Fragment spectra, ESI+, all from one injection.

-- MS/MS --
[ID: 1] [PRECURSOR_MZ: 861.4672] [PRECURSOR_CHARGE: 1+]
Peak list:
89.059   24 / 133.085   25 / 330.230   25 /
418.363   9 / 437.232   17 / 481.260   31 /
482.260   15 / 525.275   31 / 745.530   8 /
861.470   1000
By mass alone: 89.059 C4H9O2+. Commonly read as 89.059 (polyethylene glycol unit), though other structures fit. Retention 5.3 min.

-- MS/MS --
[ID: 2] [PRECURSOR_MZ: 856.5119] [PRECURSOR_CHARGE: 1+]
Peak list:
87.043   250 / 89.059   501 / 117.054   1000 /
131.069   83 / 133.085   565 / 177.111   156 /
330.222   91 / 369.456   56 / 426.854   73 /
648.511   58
Likely formula C37H74O20 ([M+NH4]+, ion C37H78NO20+). Class: Carboxylic acids and derivatives. Retention 5.3 min.
Fragment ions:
  87.043 C4H7O2+
  89.059 C4H9O2+
  117.054 C5H9O3+
  131.069 C6H11O3+
  177.111 C8H17O4+
Possible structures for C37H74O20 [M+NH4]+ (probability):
  COC(=O)COCCOCCOCCOCCOCCOCCOCCOCCOCCOCCOCCOCCOCCOCCOCCOCCOCCO (0.51)
  O=C(O)CCOCCOCCOCCOCCOCCOCCOCCOCCOCCOCCOCCOCCOCCOCCOCCOCCOCCO (0.07)
  something else (0.42)

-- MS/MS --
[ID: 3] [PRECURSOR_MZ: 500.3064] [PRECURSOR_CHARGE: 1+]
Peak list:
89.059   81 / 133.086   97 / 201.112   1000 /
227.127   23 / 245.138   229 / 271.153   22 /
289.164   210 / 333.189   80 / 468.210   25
Likely formula C22H42O11 ([M+NH4]+, ion C22H46NO11+). Retention 5.3 min.
Fragment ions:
  89.059 C4H9O2+
  201.112 C10H17O4+
  245.138 C12H21O5+

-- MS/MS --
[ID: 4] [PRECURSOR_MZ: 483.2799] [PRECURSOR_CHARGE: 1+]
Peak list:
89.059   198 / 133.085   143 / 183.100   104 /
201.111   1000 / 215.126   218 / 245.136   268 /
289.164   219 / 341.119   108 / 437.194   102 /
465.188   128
Likely formula C22H42O11 ([M+H]+, ion C22H43O11+). A better scan would help confirm this. Retention 5.3 min.
Fragment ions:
  89.059 C4H9O2+
  183.100 C10H15O3+
  201.111 C10H17O4+
  289.164 C14H25O6+

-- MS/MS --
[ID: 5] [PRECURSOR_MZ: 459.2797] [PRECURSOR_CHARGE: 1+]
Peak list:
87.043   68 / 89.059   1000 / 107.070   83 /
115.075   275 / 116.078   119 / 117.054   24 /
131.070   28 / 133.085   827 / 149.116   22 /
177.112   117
[M+H]+ of C20H42O11; probably decaethylene glycol, OCCOCCOCCOCCOCCOCCOCCOCCOCCOCCO or a near isomer. Retention 5.4 min.
Fragment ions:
  87.043 C4H7O2+
  89.059 C4H9O2+
  107.070 C4H11O3+
  115.075 C6H11O2+
  177.112 C8H17O4+
Possible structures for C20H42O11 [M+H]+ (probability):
  decaethylene glycol, OCCOCCOCCOCCOCCOCCOCCOCCOCCOCCO (0.44)
  something else (0.56)

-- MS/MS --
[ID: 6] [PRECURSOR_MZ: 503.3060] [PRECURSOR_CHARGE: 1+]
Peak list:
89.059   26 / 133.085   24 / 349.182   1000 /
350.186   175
The ion is C22H47O12+. A better scan would help confirm this. Retention 5.4 min.

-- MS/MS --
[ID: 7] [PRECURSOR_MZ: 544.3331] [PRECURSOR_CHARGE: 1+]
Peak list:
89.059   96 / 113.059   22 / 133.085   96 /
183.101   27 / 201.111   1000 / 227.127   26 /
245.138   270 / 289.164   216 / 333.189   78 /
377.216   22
Tentatively O=C(CCCCCCC(=O)OCCOCCOCCOCCO)OCCOCCOCCOCCO (C24H46O12, [M+NH4]+). Retention 5.4 min.
Fragment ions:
  89.059 C4H9O2+
  201.111 C10H17O4+
  245.138 C12H21O5+
  289.164 C14H25O6+
Possible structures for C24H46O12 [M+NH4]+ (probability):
  O=C(CCCCCCC(=O)OCCOCCOCCOCCO)OCCOCCOCCOCCO (0.61)
  something else (0.39)

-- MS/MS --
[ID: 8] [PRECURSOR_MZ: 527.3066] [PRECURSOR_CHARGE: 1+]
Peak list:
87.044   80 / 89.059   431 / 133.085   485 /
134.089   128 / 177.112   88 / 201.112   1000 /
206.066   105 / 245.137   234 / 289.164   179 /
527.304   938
Tentatively O=C(CCCCCCC(=O)OCCOCCOCCOCCO)OCCOCCOCCOCCO (C24H46O12, [M+H]+). Retention 5.4 min.
Fragment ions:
  87.044 C4H7O2+
  89.059 C4H9O2+
  177.112 C8H17O4+
  201.112 C10H17O4+
  245.137 C12H21O5+
  289.164 C14H25O6+
  527.304 precursor
Possible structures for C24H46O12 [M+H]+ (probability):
  O=C(CCCCCCC(=O)OCCOCCOCCOCCO)OCCOCCOCCOCCO (0.69)
  something else (0.31)

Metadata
Source given for the study: environmental samples
MS platform: LTQ Orbitrap Elite
Sample metadata: setting: pier ocean water; latitude and longitude as deposited: 32.58 N, 117.14 W; site: Imperial Beach; material: seawater or river water; method: LC-MS/MS positive mode, LTQ Orbitrap Elite; extract: PPL solid-phase extraction
Title: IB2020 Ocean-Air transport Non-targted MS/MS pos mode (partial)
